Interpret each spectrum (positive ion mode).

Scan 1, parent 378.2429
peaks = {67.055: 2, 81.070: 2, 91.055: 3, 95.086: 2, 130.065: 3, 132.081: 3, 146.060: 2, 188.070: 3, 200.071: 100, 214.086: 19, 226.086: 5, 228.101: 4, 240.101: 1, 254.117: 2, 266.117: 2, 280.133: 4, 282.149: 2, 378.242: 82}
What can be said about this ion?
Likely formula C25H31NO2 ([M+H]+, ion C25H32NO2+). (p = 0.89). Retention time: 6.2 min.
Peak assignments: 378.242 C25H32NO2+ (precursor); 280.133 C18H18NO2+ (C7H14 lost); 226.086 C14H12NO2+; 214.086 C13H12NO2+; 200.071 C12H10NO2+

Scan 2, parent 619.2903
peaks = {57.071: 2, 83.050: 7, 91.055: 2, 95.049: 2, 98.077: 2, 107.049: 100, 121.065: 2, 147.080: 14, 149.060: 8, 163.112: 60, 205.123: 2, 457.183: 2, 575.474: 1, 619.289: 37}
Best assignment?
Fragments with one fitting formula: 83.050 C5H7O+. Tentative formulas, best first: C36H43O9+ (score 0.24, explains 90%); C29H48O12P+ (score 0.13, explains 93%). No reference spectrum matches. Retention time: 10.4 min.

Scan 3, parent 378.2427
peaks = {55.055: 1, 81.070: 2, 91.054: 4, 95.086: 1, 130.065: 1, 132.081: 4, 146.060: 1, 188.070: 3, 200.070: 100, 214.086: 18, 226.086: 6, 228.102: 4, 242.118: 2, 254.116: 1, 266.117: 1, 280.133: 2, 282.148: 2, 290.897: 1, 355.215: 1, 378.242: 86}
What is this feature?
Likely formula C25H31NO2 ([M+H]+, ion C25H32NO2+). (p = 0.89). Retention time: 7.2 min.
Peak assignments: 378.242 C25H32NO2+ (precursor); 226.086 C14H12NO2+; 214.086 C13H12NO2+; 200.070 C12H10NO2+

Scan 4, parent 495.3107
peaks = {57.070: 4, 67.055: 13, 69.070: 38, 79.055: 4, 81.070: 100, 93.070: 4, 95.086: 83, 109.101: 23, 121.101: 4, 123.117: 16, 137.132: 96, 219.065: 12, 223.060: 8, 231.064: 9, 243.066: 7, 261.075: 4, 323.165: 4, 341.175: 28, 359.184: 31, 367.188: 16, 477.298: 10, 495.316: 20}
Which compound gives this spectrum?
Best ion formula, uncertain: C31H43O5+. (p = 0.57). Retention time: 8.7 min.
Peak assignments: 495.316 C31H43O5+ (precursor); 477.298 C31H41O4+ (H2O lost); 359.184 C21H27O5+; 341.175 C21H25O4+; 323.165 C21H23O3+; 261.075 C14H13O5+; 243.066 C14H11O4+; 231.064 C13H11O4+; 223.060 C11H11O5+; 219.065 C12H11O4+; 137.132 C10H17+; 123.117 C9H15+; 109.101 C8H13+; 95.086 C7H11+; 81.070 C6H9+; 79.055 C6H7+; 69.070 C5H9+; 67.055 C5H7+

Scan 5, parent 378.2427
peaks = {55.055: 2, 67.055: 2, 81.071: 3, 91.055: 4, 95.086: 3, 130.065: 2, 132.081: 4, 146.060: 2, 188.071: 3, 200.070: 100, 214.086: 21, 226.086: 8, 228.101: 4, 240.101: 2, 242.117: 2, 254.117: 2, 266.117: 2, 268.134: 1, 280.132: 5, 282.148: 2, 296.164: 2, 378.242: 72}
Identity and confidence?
Likely formula C25H31NO2 ([M+H]+, ion C25H32NO2+). (p = 0.89). Retention time: 7.6 min.
Peak assignments: 378.242 C25H32NO2+ (precursor); 280.132 C18H18NO2+ (C7H14 lost); 226.086 C14H12NO2+; 214.086 C13H12NO2+; 200.070 C12H10NO2+

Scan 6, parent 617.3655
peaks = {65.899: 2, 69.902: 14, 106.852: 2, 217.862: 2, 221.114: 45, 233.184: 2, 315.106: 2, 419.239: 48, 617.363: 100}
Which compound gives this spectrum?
Likely formula C33H54O9 ([M+Na]+, ion C33H54NaO9+). Another ion of the same compound would help confirm this. (p = 0.82). Retention time: 8.4 min.
Peak assignments: 617.363 C33H54NaO9+ (precursor); 419.239 C22H36NaO6+; 221.114 C11H18NaO3+

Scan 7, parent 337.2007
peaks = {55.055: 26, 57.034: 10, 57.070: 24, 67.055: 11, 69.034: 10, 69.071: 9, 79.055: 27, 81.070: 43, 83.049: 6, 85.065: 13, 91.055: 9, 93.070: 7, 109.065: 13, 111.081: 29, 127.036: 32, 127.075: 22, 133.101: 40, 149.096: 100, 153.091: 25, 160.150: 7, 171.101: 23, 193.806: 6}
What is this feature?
Likely formula C19H28O5 ([M+H]+, ion C19H29O5+). (p = 0.89). Retention time: 7.5 min.
Peak assignments: 171.101 C9H15O3+; 153.091 C9H13O2+; 149.096 C10H13O+; 133.101 C10H13+; 127.075 C7H11O2+; 111.081 C7H11O+; 109.065 C7H9O+; 93.070 C7H9+; 91.055 C7H7+; 85.065 C5H9O+; 83.049 C5H7O+; 81.070 C6H9+; 79.055 C6H7+; 69.071 C5H9+; 69.034 C4H5O+; 67.055 C5H7+; 57.070 C4H9+; 57.034 C3H5O+; 55.055 C4H7+

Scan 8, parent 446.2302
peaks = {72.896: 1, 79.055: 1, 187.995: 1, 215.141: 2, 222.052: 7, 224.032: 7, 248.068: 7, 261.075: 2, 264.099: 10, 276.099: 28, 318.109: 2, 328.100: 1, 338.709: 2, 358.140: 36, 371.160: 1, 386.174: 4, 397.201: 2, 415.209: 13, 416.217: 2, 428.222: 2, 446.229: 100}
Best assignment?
Likely formula C26H33NO4 ([M+Na]+, ion C26H33NNaO4+). Another ion of the same compound would help confirm this. (p = 0.75). Retention time: 7.8 min.
Peak assignments: 446.229 C26H33NNaO4+ (precursor); 428.222 C26H31NNaO3+ (H2O lost); 386.174 C23H25NNaO3+ (C3H8O lost); 358.140 C21H21NNaO3+ (C5H12O lost); 318.109 C18H17NNaO3+; 276.099 C16H15NNaO2+; 264.099 C15H15NNaO2+; 248.068 C14H11NNaO2+; 224.032 C11H7NNaO3+; 222.052 C12H9NNaO2+; 215.141 C13H20NaO+

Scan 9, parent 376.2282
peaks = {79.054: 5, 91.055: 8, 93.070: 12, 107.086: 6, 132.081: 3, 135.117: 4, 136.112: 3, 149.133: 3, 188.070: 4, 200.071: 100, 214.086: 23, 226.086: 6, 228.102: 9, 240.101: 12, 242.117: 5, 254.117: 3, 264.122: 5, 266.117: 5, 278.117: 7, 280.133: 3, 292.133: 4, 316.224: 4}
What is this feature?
Tentative formulas, best first: C25H30NO2+ (score 0.68, explains 93%). Under C25H30NO2+: peaks explained: 292.133 C19H18NO2+, 278.117 C18H16NO2+, 266.117 C17H16NO2+, 242.117 C15H16NO2+, 240.101 C15H14NO2+, 228.102 C14H14NO2+, 226.086 C14H12NO2+, 214.086 C13H12NO2+, 200.071 C12H10NO2+, 107.086 C8H11+, 93.070 C7H9+, 91.055 C7H7+, 79.054 C6H7+. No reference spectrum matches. Retention time: 7.4 min.

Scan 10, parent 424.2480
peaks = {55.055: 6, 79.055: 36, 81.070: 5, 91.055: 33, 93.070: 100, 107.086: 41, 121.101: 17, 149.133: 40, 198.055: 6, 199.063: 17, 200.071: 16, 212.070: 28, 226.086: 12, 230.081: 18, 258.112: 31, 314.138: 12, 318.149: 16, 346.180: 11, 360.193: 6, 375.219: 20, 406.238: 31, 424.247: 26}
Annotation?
Likely formula C26H33NO4 ([M+H]+, ion C26H34NO4+). (p = 0.80). Retention time: 7.8 min.
Peak assignments: 424.247 C26H34NO4+ (precursor); 406.238 C26H32NO3+ (H2O lost); 375.219 C25H29NO2+•; 346.180 C23H24NO2+ (C3H10O2 lost); 314.138 C18H20NO4+; 258.112 C15H16NO3+; 230.081 C13H12NO3+; 226.086 C14H12NO2+; 212.070 C13H10NO2+; 200.071 C12H10NO2+; 199.063 C12H9NO2+•; 198.055 C12H8NO2+; 149.133 C11H17+; 121.101 C9H13+; 107.086 C8H11+; 93.070 C7H9+; 91.055 C7H7+; 81.070 C6H9+; 79.055 C6H7+; 55.055 C4H7+

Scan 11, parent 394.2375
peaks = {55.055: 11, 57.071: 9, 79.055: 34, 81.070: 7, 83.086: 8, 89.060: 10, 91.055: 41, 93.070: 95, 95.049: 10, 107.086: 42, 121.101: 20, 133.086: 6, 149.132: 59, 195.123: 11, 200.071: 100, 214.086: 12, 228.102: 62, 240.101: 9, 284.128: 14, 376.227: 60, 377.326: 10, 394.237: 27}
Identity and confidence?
Likely formula C25H31NO3 ([M+H]+, ion C25H32NO3+). (p = 0.74). Retention time: 7.4 min.
Peak assignments: 394.237 C25H32NO3+ (precursor); 376.227 C25H30NO2+ (H2O lost); 284.128 C17H18NO3+; 240.101 C15H14NO2+; 228.102 C14H14NO2+; 214.086 C13H12NO2+; 200.071 C12H10NO2+; 149.132 C11H17+; 121.101 C9H13+; 107.086 C8H11+; 95.049 C6H7O+; 93.070 C7H9+; 91.055 C7H7+; 83.086 C6H11+; 81.070 C6H9+; 79.055 C6H7+; 57.071 C4H9+; 55.055 C4H7+

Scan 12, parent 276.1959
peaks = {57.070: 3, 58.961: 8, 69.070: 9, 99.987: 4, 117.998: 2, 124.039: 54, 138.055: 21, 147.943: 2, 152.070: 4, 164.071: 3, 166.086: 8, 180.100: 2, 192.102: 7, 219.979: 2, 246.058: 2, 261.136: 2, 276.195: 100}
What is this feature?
Likely formula C17H25NO2 ([M+H]+, ion C17H26NO2+). (p = 0.90). Retention time: 6.2 min.
Possible structures for C17H25NO2 [M+H]+ (probability): 0.20 CCC1Oc2cc[nH]c(=O)c2C2C(C)CC(C)CC12C; 0.09 CC1CC(C)C2c3c(ccn(O)c3=O)CC(C)C2(C)C1; 0.71 something else
Peak assignments: 276.195 C17H26NO2+ (precursor); 192.102 C11H14NO2+ (C6H12 lost); 166.086 C9H12NO2+; 164.071 C9H10NO2+; 152.070 C8H10NO2+; 138.055 C7H8NO2+; 124.039 C6H6NO2+; 69.070 C5H9+; 57.070 C4H9+

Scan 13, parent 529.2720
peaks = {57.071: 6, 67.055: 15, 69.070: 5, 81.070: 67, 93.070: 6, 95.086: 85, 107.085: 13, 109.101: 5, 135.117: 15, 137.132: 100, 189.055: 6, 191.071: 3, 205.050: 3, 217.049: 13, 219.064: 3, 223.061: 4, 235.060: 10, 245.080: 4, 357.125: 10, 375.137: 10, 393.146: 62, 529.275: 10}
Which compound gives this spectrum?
Fragments with one fitting formula: 137.132 C10H17+, 135.117 C10H15+, 109.101 C8H13+, 107.085 C8H11+, 95.086 C7H11+, 93.070 C7H9+, 81.070 C6H9+, 67.055 C5H7+, 57.071 C4H9+. Tentative formulas, best first: C30H42O6P+ (score 0.22, explains 100%). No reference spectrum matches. Retention time: 8.5 min.

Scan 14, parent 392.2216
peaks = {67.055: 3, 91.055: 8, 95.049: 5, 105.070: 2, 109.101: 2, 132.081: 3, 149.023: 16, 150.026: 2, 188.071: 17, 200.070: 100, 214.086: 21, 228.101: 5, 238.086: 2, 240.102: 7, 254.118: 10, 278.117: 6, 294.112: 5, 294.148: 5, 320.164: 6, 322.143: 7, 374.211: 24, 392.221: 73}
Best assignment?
Best ion formula, uncertain: C25H30NO3+. (p = 0.83). Retention time: 6.5 min.
Peak assignments: 392.221 C25H30NO3+ (precursor); 374.211 C25H28NO2+ (H2O lost); 322.143 C20H20NO3+ (C5H10 lost); 320.164 C21H22NO2+ (C4H8O lost); 294.148 C19H20NO2+ (C6H10O lost); 294.112 C18H16NO3+ (C7H14 lost); 278.117 C18H16NO2+; 254.118 C16H16NO2+; 240.102 C15H14NO2+; 228.101 C14H14NO2+; 214.086 C13H12NO2+; 200.070 C12H10NO2+; 188.071 C11H10NO2+; 149.023 C8H5O3+; 95.049 C6H7O+; 91.055 C7H7+

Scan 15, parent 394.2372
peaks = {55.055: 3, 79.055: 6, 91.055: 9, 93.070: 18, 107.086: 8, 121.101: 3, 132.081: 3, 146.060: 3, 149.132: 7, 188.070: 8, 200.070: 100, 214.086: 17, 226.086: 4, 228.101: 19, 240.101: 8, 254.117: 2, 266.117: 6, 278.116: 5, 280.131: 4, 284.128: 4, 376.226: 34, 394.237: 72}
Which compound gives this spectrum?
Likely formula C25H31NO3 ([M+H]+, ion C25H32NO3+). (p = 0.76). Retention time: 5.3 min.
Peak assignments: 394.237 C25H32NO3+ (precursor); 376.226 C25H30NO2+ (H2O lost); 284.128 C17H18NO3+; 266.117 C17H16NO2+; 240.101 C15H14NO2+; 228.101 C14H14NO2+; 214.086 C13H12NO2+; 200.070 C12H10NO2+; 188.070 C11H10NO2+; 149.132 C11H17+; 107.086 C8H11+; 93.070 C7H9+; 91.055 C7H7+; 79.055 C6H7+

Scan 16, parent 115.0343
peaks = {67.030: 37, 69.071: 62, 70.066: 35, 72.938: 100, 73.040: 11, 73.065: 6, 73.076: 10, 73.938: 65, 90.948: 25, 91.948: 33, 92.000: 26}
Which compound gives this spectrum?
Fragments with one fitting formula: 67.030 C3H3N2+. No formula scored well. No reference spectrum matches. Retention time: 12.3 min.

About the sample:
Instrument: Q Exactive Plus
Preparation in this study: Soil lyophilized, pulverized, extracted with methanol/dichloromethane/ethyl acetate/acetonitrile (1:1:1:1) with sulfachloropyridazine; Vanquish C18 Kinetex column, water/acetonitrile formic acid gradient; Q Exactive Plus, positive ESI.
Material: backyard soil
State: OK
Setting: city: Norman
Method: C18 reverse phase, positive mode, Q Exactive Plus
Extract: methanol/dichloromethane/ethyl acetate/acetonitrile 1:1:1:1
Data set: Universtiy of Oklahoma USA soils 2019
Tags: soil, citizen science
